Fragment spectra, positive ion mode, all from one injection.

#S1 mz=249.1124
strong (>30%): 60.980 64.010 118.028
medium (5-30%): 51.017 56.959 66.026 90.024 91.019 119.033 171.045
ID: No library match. No confident formula. RT = 65 s

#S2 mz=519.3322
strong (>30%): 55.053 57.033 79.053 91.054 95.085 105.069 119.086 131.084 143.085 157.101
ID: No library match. Ranked ion formulas (unconfirmed): C30H47O7+ (91% of fragment height). Low-mass fragments fit 119.086 C9H11+, 57.033 C3H5O+, 55.053 C4H7+. RT = 101 s

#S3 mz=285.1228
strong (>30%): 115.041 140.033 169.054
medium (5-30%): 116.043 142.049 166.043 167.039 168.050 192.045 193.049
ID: Tentative composition C14H18N2NaO3+. This ion alone may not settle the call. RT = 67 s.
Peak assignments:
- 140.033 C6H6NO3+
- 142.049 C6H8NO3+

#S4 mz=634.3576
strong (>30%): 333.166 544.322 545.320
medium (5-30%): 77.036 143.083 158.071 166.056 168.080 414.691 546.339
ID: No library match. No confident formula. RT = 100 s

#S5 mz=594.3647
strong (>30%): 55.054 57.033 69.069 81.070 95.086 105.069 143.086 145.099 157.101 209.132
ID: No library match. Ranked ion formulas (unconfirmed): C32H52NO9+ (100% of fragment height). Low-mass fragments fit 157.101 C12H13+, 95.086 C7H11+, 81.070 C6H9+, 69.069 C5H9+, 57.033 C3H5O+, 55.054 C4H7+. RT = 101 s

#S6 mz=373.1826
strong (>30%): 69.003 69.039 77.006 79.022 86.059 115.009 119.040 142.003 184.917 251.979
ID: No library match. No confident formula. Low-mass fragments fit 86.059 C4H8NO+. RT = 78 s

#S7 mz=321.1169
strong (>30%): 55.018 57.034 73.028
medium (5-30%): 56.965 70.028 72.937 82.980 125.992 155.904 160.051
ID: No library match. No confident formula. Low-mass fragments fit 73.028 C3H5O2+, 70.028 C3H4NO+, 57.034 C3H5O+, 55.018 C3H3O+. RT = 40 s

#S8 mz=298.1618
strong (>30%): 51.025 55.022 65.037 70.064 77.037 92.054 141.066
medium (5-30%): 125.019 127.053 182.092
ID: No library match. No confident formula. Low-mass fragments fit 70.064 C4H8N+. RT = 78 s

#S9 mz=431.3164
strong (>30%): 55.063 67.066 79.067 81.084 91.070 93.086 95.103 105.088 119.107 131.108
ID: Composition C27H43O4+; not identified further. This scan alone may not settle the call. Some main peaks are unassigned, so the spectrum may be mixed. RT = 122 s

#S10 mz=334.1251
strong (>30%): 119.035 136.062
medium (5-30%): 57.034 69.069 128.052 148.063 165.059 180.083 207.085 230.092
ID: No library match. No confident formula. Low-mass fragments fit 69.069 C5H9+, 57.034 C3H5O+. RT = 69 s

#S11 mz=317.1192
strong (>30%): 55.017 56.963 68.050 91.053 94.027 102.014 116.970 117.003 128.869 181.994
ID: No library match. No confident formula. Low-mass fragments fit 68.050 C4H6N+, 55.017 C3H3O+. RT = 50 s

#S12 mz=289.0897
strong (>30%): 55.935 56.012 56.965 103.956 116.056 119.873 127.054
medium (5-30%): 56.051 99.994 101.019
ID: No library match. No confident formula. Low-mass fragments fit 56.051 C3H6N+, 56.012 C2H2NO+. RT = 31 s

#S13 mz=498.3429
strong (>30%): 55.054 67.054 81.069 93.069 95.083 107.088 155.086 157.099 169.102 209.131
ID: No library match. No confident formula. Low-mass fragments fit 155.086 C12H11+, 55.054 C4H7+. RT = 98 s

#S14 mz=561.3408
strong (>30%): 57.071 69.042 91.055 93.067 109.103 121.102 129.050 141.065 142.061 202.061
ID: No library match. No confident formula. Low-mass fragments fit 121.102 C9H13+, 57.071 C4H9+. RT = 127 s

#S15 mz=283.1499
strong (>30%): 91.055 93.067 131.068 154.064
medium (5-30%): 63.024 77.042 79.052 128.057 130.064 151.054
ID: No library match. No confident formula. Low-mass fragments fit 91.055 C7H7+. RT = 86 s

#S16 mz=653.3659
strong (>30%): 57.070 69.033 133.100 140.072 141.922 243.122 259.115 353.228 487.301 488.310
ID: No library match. No confident formula. Low-mass fragments fit 57.070 C4H9+. RT = 128 s

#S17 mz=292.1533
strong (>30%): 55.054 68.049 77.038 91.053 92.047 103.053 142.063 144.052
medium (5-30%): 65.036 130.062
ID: Tentative composition C16H22NO4+. RT = 84 s.
Peak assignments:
- 55.054 C4H7+
- 68.049 C4H6N+
- 77.038 C6H5+
- 91.053 C7H7+
- 103.053 C8H7+
Ranked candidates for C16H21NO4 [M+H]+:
- Convolvine, COc1ccc(C(=O)OC2CC3CCC(C2)N3)cc1OC (0.20)
- other (0.80)

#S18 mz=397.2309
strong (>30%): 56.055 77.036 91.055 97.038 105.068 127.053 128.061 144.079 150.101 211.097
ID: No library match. No confident formula. RT = 89 s

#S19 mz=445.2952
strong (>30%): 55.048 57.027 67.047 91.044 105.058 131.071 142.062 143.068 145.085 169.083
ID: Tentative composition C27H41O5+. This scan alone may not settle the call. Some main peaks are unassigned, so the spectrum may be mixed. RT = 98 s

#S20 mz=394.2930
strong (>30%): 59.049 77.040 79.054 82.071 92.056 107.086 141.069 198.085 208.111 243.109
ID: Tentative composition C23H40NO4+. This ion alone may not settle the call. RT = 135 s.
Peak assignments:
- 59.049 C3H7O+
- 77.040 C6H5+
- 79.054 C6H7+
- 107.086 C8H11+
- 141.069 C11H9+
- 208.111 C15H14N+

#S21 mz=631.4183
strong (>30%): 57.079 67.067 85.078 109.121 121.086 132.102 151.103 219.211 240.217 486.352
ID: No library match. No confident formula. RT = 152 s

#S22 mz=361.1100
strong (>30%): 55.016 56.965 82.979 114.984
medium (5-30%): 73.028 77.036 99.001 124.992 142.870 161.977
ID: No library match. No confident formula. Low-mass fragments fit 73.028 C3H5O2+, 55.016 C3H3O+. RT = 38 s

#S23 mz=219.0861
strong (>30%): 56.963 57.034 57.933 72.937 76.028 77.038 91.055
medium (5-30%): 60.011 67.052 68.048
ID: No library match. No confident formula. Losses from the precursor: C6H10O5 to 57.034. Low-mass fragments fit 57.034 C3H5O+. RT = 36 s

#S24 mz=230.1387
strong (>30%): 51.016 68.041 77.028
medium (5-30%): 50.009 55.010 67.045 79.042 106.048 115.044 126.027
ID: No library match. No confident formula. Low-mass fragments fit 106.048 C3H8NO3+. RT = 63 s

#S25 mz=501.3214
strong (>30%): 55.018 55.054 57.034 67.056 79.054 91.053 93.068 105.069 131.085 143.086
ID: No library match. No confident formula. Low-mass fragments fit 79.054 C6H7+, 57.034 C3H5O+, 55.054 C4H7+, 55.018 C3H3O+. RT = 110 s

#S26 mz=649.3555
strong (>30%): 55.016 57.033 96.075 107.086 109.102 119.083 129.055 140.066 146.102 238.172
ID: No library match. No confident formula. Low-mass fragments fit 109.102 C8H13+, 107.086 C8H11+, 57.033 C3H5O+, 55.016 C3H3O+. RT = 116 s

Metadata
Species: Antarctic bacteria
MS platform: Agilent QTOF
Study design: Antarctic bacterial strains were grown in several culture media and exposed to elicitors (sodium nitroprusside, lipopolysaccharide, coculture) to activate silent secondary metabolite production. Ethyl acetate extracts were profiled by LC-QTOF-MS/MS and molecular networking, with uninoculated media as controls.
Sample: treatment: lipopolysaccharide (LPS); medium: CGA
Dataset: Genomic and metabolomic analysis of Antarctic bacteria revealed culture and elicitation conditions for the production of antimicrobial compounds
